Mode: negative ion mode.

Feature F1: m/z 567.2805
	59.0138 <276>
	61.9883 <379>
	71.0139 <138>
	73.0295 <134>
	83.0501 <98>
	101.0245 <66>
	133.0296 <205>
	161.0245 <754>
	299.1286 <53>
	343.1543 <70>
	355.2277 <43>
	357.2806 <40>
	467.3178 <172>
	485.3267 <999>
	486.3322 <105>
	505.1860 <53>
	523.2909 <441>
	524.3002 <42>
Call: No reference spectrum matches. No formula scored well. Mass differences fit CO2 to 523.2909. Low-mass fragments fit 101.0245 C4H5O3-, 83.0501 C5H7O-, 73.0295 C3H5O2-, 71.0139 C3H3O2-, 59.0138 C2H3O2-. Collision energy 27.5.

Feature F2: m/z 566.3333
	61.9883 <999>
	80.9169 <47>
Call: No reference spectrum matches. Tentative formulas, best first: C30H48NO9- 0.73. Collision energy 27.5.

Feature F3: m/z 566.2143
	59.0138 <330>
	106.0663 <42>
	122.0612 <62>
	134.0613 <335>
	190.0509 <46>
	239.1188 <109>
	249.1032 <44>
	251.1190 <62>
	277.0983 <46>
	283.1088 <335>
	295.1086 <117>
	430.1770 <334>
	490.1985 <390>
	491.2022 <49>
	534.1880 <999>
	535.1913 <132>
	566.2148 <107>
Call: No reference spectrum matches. Tentative formulas, best first: C29H32N3O9- 0.43. Mass differences fit CH4O to 534.1880. Low-mass fragments fit 122.0612 C7H8NO-, 59.0138 C2H3O2-. Collision energy 27.5.

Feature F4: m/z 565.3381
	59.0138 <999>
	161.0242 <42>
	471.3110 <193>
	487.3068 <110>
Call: Tentative composition C31H49O9-. Confidence 0.79. Collision energy 27.5.
Fragment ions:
- 59.0138 C2H3O2-
- 161.0242 C9H5O3-
- 487.3068 C29H43O6- loss of C2H6O3

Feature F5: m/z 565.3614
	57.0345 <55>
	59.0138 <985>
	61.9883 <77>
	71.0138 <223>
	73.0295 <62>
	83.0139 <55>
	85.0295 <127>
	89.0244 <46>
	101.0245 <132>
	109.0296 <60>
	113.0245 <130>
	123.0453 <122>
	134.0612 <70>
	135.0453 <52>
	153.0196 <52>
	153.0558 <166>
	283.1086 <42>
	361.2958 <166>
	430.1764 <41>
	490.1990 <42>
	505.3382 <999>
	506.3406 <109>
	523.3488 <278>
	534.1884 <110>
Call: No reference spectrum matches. No formula scored well. Low-mass fragments fit 153.0558 C8H9O3-, 123.0453 C7H7O2-, 113.0245 C5H5O3-, 109.0296 C6H5O2-, 101.0245 C4H5O3-, 85.0295 C4H5O2-, 83.0139 C4H3O2-, 73.0295 C3H5O2-, 71.0138 C3H3O2-, 59.0138 C2H3O2-, 57.0345 C3H5O-. Collision energy 27.5.

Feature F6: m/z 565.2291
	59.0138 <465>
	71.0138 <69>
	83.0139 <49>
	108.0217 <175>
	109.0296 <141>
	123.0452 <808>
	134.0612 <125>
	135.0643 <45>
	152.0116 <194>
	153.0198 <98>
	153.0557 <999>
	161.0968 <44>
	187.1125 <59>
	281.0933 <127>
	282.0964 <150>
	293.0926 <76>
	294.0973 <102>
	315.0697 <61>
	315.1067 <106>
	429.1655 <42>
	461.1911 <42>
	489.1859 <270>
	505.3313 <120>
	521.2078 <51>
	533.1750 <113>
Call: Tentative composition C28H37O12-. Confidence 0.82. Collision energy 27.5.
Fragment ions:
- 59.0138 C2H3O2-
- 71.0138 C3H3O2-
- 83.0139 C4H3O2-
- 108.0217 C6H4O2-•
- 109.0296 C6H5O2-
- 123.0452 C7H7O2-
- 152.0116 C7H4O4-•
- 153.0198 C7H5O4-
- 153.0557 C8H9O3-
- 161.0968 C11H13O-
- 187.1125 C13H15O-

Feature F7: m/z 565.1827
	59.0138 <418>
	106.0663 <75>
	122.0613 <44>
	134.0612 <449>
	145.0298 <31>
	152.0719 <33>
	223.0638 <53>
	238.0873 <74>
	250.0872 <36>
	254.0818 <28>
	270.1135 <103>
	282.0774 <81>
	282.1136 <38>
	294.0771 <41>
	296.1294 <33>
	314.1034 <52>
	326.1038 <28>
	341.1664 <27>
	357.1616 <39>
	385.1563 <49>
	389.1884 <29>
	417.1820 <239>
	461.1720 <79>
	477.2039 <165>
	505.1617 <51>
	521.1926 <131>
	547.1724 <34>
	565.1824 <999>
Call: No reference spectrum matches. Tentative formulas, best first: C29H29N2O10- 0.86. The first would be C29H30N2O10 as [M-H]-. Assuming C29H29N2O10-: assigned ions: 547.1724 C29H27N2O9-, 505.1617 C27H25N2O8-, 477.2039 C27H29N2O6-, 461.1720 C26H25N2O6-, 417.1820 C25H25N2O4-, 389.1884 C24H25N2O3-, 385.1563 C24H21N2O3-, 357.1616 C23H21N2O2-, 341.1664 C23H21N2O-, 326.1038 C18H16NO5-, 314.1034 C17H16NO5-, 296.1294 C18H18NO3-, 294.0771 C17H12NO4-, 282.1136 C17H16NO3-, 282.0774 C16H12NO4-, 270.1135 C16H16NO3-, 250.0872 C16H12NO2-, 238.0873 C15H12NO2-, 152.0719 C8H10NO2-, 145.0298 C9H5O2-, 134.0612 C8H8NO-, 122.0613 C7H8NO-, 106.0663 C7H8N-, 59.0138 C2H3O2-. Mass differences fit C2H4O2 to 505.1617. Collision energy 27.5.

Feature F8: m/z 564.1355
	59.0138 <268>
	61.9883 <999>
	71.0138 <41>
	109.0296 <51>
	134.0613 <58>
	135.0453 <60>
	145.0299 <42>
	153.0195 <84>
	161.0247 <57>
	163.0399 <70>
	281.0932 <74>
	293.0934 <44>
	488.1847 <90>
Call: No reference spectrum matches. No formula scored well. Low-mass fragments fit 109.0296 C6H5O2-, 59.0138 C2H3O2-. Collision energy 27.5.

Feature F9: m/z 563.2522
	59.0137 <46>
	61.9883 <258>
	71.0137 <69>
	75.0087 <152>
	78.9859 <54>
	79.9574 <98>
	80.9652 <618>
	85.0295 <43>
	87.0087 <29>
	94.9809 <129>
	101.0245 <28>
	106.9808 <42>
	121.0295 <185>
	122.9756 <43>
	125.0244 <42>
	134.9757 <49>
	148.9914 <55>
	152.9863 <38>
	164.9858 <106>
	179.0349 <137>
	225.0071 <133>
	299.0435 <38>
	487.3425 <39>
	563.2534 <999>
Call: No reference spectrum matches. No formula scored well. Low-mass fragments fit 125.0244 C6H5O3-, 121.0295 C7H5O2-, 85.0295 C4H5O2-, 75.0087 C2H3O3-, 71.0137 C3H3O2-, 59.0137 C2H3O2-. Collision energy 27.5.

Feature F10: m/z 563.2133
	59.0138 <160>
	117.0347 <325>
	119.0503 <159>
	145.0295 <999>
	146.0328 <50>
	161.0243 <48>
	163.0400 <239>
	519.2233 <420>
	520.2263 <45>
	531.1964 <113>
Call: C28H35O12-; most likely C28H36O12 as [M-H]-. No structure assigned. Confidence 0.86. Collision energy 27.5.
Fragment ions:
- 59.0138 C2H3O2-
- 117.0347 C8H5O-
- 119.0503 C8H7O-
- 145.0295 C9H5O2-
- 161.0243 C9H5O3-
- 163.0400 C9H7O3-
- 519.2233 C27H35O10- loss of CO2

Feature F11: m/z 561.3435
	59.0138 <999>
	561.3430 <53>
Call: [M-H]- of C32H50O8; best candidate, uncertain: Hemslecin A, CC(=O)OC(C)(C)CCC(=O)C(C)(O)C1C(O)CC2(C)C3CC=C4C(CC(O)C(O)C4(C)C)C3(C)C(=O)CC12C. Confidence 0.51. Collision energy 27.5.
Structure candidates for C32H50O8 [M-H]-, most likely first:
- 51% Hemslecin A, CC(=O)OC(C)(C)CCC(=O)C(C)(O)C1C(O)CC2(C)C3CC=C4C(CC(O)C(O)C4(C)C)C3(C)C(=O)CC12C
- 49% something else
Fragment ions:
- 59.0138 C2H3O2-
- 561.3430 C32H49O8- precursor

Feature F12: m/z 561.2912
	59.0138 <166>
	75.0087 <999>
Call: Tentative composition C27H45O12-. Confidence 0.81. Collision energy 27.5.
Fragment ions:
- 59.0138 C2H3O2-
- 75.0087 C2H3O3-

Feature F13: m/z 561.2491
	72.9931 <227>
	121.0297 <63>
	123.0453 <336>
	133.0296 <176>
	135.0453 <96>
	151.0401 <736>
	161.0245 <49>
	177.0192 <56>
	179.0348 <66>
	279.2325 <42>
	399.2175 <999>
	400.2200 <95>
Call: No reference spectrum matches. Tentative formulas, best first: C25H41N2O10S- 0.36. Low-mass fragments fit 151.0401 C8H7O3-, 123.0453 C7H7O2-, 72.9931 C2HO3-. Collision energy 27.5.

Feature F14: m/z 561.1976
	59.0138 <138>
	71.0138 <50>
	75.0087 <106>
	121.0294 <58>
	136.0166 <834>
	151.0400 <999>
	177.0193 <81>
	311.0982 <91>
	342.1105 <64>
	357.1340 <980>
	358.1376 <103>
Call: C28H33O12-; most likely C28H34O12 as [M-H]-. No structure assigned. Likely class: Lignan glycosides. Confidence 0.99. Collision energy 27.5.
Structure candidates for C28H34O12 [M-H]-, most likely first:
- 7% COc1cc(C2OCC3C(c4ccc(OC5OC(COC(C)=O)C(O)C(O)C5O)c(OC)c4)OCC23)ccc1O (in silico)
- 3% COc1cc(C2OCC3C(c4ccc(OC5OC(CO)C(O)C(O)C5OC(C)=O)c(OC)c4)OCC23)ccc1O (in silico)
- 90% something else
Fragment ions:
- 59.0138 C2H3O2-
- 71.0138 C3H3O2-
- 75.0087 C2H3O3-
- 121.0294 C7H5O2-
- 136.0166 C7H4O3-•
- 151.0400 C8H7O3-
- 177.0193 C9H5O4-
- 311.0982 C11H19O10-

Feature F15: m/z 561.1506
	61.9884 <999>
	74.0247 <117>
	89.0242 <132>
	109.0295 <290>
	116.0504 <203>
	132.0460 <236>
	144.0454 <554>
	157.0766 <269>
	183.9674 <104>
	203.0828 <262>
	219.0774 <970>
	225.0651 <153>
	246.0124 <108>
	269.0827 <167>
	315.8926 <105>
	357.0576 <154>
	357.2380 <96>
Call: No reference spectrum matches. No formula scored well. Low-mass fragments fit 144.0454 C9H6NO-, 116.0504 C8H6N-, 109.0295 C6H5O2-, 89.0242 C3H5O3-, 74.0247 C2H4NO2-. Collision energy 27.5.

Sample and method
Source given for the study: Perilla frutescens
MS platform: Q Exactive
Study: Reference metabolome of Perilla frutescens, several tissues, redundant spectra removed
